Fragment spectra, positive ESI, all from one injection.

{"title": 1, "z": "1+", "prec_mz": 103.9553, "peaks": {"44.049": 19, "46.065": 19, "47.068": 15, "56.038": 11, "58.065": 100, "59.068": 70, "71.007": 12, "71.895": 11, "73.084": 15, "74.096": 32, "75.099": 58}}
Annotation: Unassigned. Retention time: 166 s. Collision energy 35.

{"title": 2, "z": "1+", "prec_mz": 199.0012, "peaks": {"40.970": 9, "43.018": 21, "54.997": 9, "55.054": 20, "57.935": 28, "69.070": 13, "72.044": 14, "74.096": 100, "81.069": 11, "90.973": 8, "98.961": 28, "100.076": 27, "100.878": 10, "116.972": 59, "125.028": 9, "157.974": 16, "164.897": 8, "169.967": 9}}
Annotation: Likely nickel adduct ion: NiC6H9N2O2+. Estimated probability 0.73. Retention time: 219 s. Collision energy 35.

{"title": 3, "z": "1+", "prec_mz": 239.1490, "peaks": {"45.033": [100, "C2H5O+"], "57.070": [7, "C4H9+"], "70.065": 5, "86.944": 4, "89.059": [49, "C4H9O2+"], "91.054": [5, "C7H7+"], "95.085": [5, "C7H11+"], "123.080": [7, "C8H11O+"], "131.117": 5, "133.086": [14, "C6H13O3+"], "133.829": 4}}
Annotation: [M+H]+ of C10H22O6; probably pentaethylene glycol, OCCOCCOCCOCCOCCO or a near isomer. Estimated probability 0.79. Retention time: 255 s. Collision energy 35.
Candidates for C10H22O6 [M+H]+, with the chance of each: pentaethylene glycol, OCCOCCOCCOCCOCCO (0.32) | other (0.68)

{"title": 4, "z": "1+", "prec_mz": 432.2804, "peaks": {"59.060": 4, "69.975": 3, "73.047": 4, "87.044": [5, "C4H7O2+"], "89.059": [100, "C4H9O2+"], "90.063": 5, "97.064": 3, "107.085": [5, "C8H11+"], "119.085": [25, "C9H11+"], "133.086": [66, "C6H13O3+"], "134.089": 3, "135.080": [8, "C9H11O+"], "177.112": [15, "C8H17O4+"], "221.137": 4, "306.180": 3, "313.300": 4, "327.201": 4, "415.254": [16, "C18H39O10+ loss of NH3"]}}
Annotation: Likely Nonaethylene glycol, OCCOCCOCCOCCOCCOCCOCCOCCOCCO (C18H38O10, [M+NH4]+). Likely class: Organooxygen compounds. Estimated probability 0.85. Retention time: 135 s. Collision energy 35.
Candidates for C18H38O10 [M+NH4]+, with the chance of each: Nonaethylene glycol, OCCOCCOCCOCCOCCOCCOCCOCCOCCO (0.85) | other (0.15)

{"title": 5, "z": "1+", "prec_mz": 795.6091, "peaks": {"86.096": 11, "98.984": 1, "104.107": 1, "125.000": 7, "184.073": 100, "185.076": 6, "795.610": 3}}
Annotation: Likely the lipid PC O-38:5 (C46H84NO7P, [M+H]+). What was isolated is the M+1 isotope of that ion. Estimated probability 0.90. Retention time: 301 s. Collision energy 35.

{"title": 6, "z": "1+", "prec_mz": 778.5729, "peaks": {"79.054": [5, "C6H7+"], "81.070": [7, "C6H9+"], "86.096": [12, "C5H12N+"], "91.054": [4, "C7H7+"], "93.070": [7, "C7H9+"], "95.085": [6, "C7H11+"], "105.070": [4, "C8H9+"], "107.085": 4, "119.085": 3, "121.101": 3, "125.000": [8, "C2H6O4P+"], "184.073": [100, "C5H15NO4P+"], "294.315": [5, "C20H40N+"], "388.292": 4, "389.304": [42, "C25H41O3+"], "390.308": 4, "392.292": [16, "C20H43NO4P+"], "639.569": [5, "C43H75O3+"]}}
Annotation: Best ion formula, uncertain: C45H81NO7P+. Estimated probability 0.68. Retention time: 316 s. Collision energy 35.

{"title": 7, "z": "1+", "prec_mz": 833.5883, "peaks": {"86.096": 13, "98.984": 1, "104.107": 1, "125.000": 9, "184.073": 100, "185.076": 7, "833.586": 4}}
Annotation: Lipid PC 40:7 (C48H82NO8P, [M+H]+); chains and positions are not fixed. What was isolated is the M+1 isotope of that ion. Estimated probability 0.92. Retention time: 303 s. Collision energy 35.

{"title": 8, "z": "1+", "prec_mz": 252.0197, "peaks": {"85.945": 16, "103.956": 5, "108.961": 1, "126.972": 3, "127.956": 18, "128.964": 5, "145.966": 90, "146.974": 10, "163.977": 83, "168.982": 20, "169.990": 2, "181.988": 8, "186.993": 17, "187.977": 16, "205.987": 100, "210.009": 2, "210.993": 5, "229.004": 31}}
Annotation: Reads as inorganic or metal-containing ion. Estimated probability 0.80. Retention time: 226 s. Collision energy 35.

{"title": 9, "z": "1+", "prec_mz": 228.1960, "peaks": {"43.018": [49, "C2H3O+"], "55.054": [45, "C4H7+"], "57.070": [26, "C4H9+"], "60.044": [69, "C2H6NO+"], "67.054": [57, "C5H7+"], "69.070": [20, "C5H9+"], "81.070": [68, "C6H9+"], "83.085": [35, "C6H11+"], "85.945": 15, "93.070": [18, "C7H9+"], "95.085": [100, "C7H11+"], "109.101": [41, "C8H13+"], "127.956": 66, "145.966": 86, "163.977": 26, "187.977": 59, "205.004": 20, "205.987": 42}}
Annotation: Best ion formula, uncertain: C13H26NO2+. Estimated probability 0.86. The spectrum may be mixed. Retention time: 152 s. Collision energy 35.

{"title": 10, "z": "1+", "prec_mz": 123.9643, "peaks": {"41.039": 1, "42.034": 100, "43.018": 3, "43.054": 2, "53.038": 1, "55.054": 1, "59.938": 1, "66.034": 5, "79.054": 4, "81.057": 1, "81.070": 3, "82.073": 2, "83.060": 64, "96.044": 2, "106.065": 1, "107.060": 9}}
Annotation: No confident match or formula. The spectrum may be mixed. Retention time: 174 s. Collision energy 35.

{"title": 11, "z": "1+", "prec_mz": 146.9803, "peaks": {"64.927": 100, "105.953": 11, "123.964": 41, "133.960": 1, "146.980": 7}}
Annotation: Reads as inorganic or metal-containing ion. Estimated probability 0.80. Retention time: 284 s. Collision energy 35.

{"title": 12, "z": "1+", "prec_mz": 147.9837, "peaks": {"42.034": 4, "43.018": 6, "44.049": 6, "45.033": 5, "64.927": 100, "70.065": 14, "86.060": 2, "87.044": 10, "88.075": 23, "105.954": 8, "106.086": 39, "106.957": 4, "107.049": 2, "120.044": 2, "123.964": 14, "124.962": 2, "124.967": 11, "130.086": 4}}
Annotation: No annotation. Retention time: 273 s. Collision energy 35.

{"title": 13, "z": "1+", "prec_mz": 338.3419, "peaks": {"55.054": [59, "C4H7+"], "57.070": [75, "C4H9+"], "67.054": [25, "C5H7+"], "69.070": [100, "C5H9+"], "71.085": [40, "C5H11+"], "81.070": [51, "C6H9+"], "83.085": [76, "C6H11+"], "93.070": [22, "C7H9+"], "95.085": [49, "C7H11+"], "97.101": [69, "C7H13+"], "100.075": [24, "C5H10NO+"], "107.085": [21, "C8H11+"], "109.101": [28, "C8H13+"], "111.117": [25, "C8H15+"], "114.091": [28, "C6H12NO+"], "121.101": [27, "C9H13+"], "135.116": [30, "C10H15+"], "338.341": [54, "C22H44NO+ precursor"]}}
Annotation: Ion C22H44NO+, likely [M+H]+ of C22H43NO; structure open. Estimated probability 0.93. Retention time: 204 s. Collision energy 35.

{"title": 14, "z": "1+", "prec_mz": 338.3418, "peaks": {"55.054": [63, "C4H7+"], "57.070": [76, "C4H9+"], "69.070": [100, "C5H9+"], "71.085": [37, "C5H11+"], "81.070": [48, "C6H9+"], "83.085": [85, "C6H11+"], "93.070": [22, "C7H9+"], "95.085": [46, "C7H11+"], "97.065": [24, "C6H9O+"], "97.101": [74, "C7H13+"], "100.075": [25, "C5H10NO+"], "109.101": [26, "C8H13+"], "111.117": [29, "C8H15+"], "114.091": [24, "C6H12NO+"], "121.101": [27, "C9H13+"], "135.117": [29, "C10H15+"], "149.132": [22, "C11H17+"], "338.341": [55, "C22H44NO+ precursor"]}}
Annotation: Ion C22H44NO+, likely [M+H]+ of C22H43NO; structure open. Estimated probability 0.93. Retention time: 265 s. Collision energy 35.

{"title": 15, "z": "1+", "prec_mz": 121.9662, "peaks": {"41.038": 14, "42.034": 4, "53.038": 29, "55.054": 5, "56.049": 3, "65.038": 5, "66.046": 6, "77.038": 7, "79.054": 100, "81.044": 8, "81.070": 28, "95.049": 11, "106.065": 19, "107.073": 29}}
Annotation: Unknown. The spectrum may be mixed. Retention time: 238 s. Collision energy 35.

{"title": 16, "z": "1+", "prec_mz": 762.5636, "peaks": {"71.085": [5, "C5H11+"], "81.070": [10, "C6H9+"], "83.085": [6, "C6H11+"], "85.101": 3, "86.096": [11, "C5H12N+"], "93.070": 3, "95.085": [14, "C7H11+"], "97.101": [7, "C7H13+"], "109.101": [7, "C8H13+"], "121.101": 4, "125.000": [9, "C2H6O4P+"], "135.117": 4, "184.073": [100, "C5H15NO4P+"], "185.077": 10, "186.078": 3, "197.021": 3, "605.550": [81, "C39H73O4+"], "606.553": 10}}
Annotation: A weak lead: PS O-35:1, C41H80NO9P, [M+H]+. Estimated probability 0.55. Retention time: 224 s. Collision energy 35.

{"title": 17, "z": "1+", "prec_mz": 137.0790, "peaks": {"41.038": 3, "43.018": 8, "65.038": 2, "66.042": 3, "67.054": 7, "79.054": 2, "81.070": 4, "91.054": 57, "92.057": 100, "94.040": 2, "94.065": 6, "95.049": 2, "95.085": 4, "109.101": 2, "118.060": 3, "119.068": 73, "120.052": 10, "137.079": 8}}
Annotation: Precursor loses H2O to 119.068, CH3NO to 92.057. Retention time: 237 s. Collision energy 35.

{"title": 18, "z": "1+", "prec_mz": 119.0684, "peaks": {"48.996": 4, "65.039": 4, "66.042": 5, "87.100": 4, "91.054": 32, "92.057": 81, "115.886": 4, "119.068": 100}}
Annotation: Precursor loses HCN to 92.057. Retention time: 248 s. Collision energy 35.

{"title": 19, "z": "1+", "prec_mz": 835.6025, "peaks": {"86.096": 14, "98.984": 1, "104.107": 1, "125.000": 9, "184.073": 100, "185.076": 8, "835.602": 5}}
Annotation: Likely the lipid PC 40:6 (C48H84NO8P, [M+H]+). What was isolated is the M+1 isotope of that ion. Estimated probability 0.89. Retention time: 295 s. Collision energy 35.

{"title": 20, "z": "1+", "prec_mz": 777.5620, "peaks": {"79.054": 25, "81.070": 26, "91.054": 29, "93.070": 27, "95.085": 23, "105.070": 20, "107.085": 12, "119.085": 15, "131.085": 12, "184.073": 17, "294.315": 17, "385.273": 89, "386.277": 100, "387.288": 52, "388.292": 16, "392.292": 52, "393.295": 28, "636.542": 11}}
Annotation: The ion is C45H79NO7P+. Likely class: Glycerophospholipids. What was isolated is the M+1 isotope of that ion. Estimated probability 0.98. Retention time: 306 s. Collision energy 35.

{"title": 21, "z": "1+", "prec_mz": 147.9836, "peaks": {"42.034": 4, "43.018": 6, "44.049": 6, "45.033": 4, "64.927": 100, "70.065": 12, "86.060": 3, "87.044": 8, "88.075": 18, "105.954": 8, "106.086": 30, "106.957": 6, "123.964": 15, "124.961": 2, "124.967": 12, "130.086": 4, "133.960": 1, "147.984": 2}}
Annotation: Not annotated. Retention time: 158 s. Collision energy 35.

{"title": 22, "z": "1+", "prec_mz": 123.0804, "peaks": {"41.038": [12, "C3H5+ loss of C5H6O"], "42.034": 6, "43.018": [33, "C2H3O+ loss of C6H8"], "43.054": [5, "C3H7+ loss of C5H4O"], "53.038": [11, "C4H5+ loss of C4H6O"], "55.054": [11, "C4H7+ loss of C4H4O"], "67.054": [22, "C5H7+ loss of C3H4O"], "78.034": 5, "79.054": [14, "C6H7+ loss of C2H4O"], "80.049": 61, "80.057": 11, "81.070": [27, "C6H9+ loss of C2H2O"], "82.073": 4, "95.049": [4, "C6H7O+ loss of C2H4"], "95.085": [5, "C7H11+ loss of CO"], "96.044": 15, "108.076": 5, "123.080": [100, "C8H11O+ precursor"]}}
Annotation: The ion is C8H11O+. Possibly formed in the source. Estimated probability 1.00. The spectrum may be mixed. Retention time: 137 s. Collision energy 35.

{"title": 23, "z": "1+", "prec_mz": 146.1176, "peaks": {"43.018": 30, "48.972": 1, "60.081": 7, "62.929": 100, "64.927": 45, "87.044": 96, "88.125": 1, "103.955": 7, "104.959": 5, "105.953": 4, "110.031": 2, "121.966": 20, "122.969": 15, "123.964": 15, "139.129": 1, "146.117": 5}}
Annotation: Best ion formula, uncertain: C7H16NO2+. The call may need more than this one scan. Much of the strong signal is not assigned to this ion. The spectrum may be mixed. Retention time: 327 s. Collision energy 35.

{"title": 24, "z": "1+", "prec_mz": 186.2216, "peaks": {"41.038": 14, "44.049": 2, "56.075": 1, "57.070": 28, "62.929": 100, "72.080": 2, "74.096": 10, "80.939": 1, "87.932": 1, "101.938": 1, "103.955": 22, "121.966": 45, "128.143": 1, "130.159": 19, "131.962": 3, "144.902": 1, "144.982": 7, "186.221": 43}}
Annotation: The ion is C12H28N+. Much of the strong signal is not assigned to this ion. Retention time: 289 s. Collision energy 35.

{"title": 25, "z": "1+", "prec_mz": 228.1959, "peaks": {"43.018": [21, "C2H3O+"], "55.054": [40, "C4H7+"], "57.070": [25, "C4H9+"], "60.044": [50, "C2H6NO+"], "67.054": [41, "C5H7+"], "69.070": [22, "C5H9+"], "81.070": [46, "C6H9+"], "83.085": [22, "C6H11+"], "85.945": 25, "93.070": [12, "C7H9+"], "95.085": [100, "C7H11+"], "109.101": [32, "C8H13+"], "127.956": 44, "145.966": 77, "163.977": 28, "187.977": 38, "205.004": 12, "205.987": 33}}
Annotation: Best ion formula, uncertain: C13H26NO2+. Estimated probability 0.88. The spectrum may be mixed. Retention time: 255 s. Collision energy 35.

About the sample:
Organism or sample type: Homo sapiens
Acquired on: Thermo Orbitrap Fusion Lumos Tribrid
Run details: material: CAR-T cells; treatment: rapamycin (mTOR inhibitor); method: HILIC positive mode; health: leukemia, short-term responder to CD19 CAR T therapy; outcome: Short term responders
Dataset: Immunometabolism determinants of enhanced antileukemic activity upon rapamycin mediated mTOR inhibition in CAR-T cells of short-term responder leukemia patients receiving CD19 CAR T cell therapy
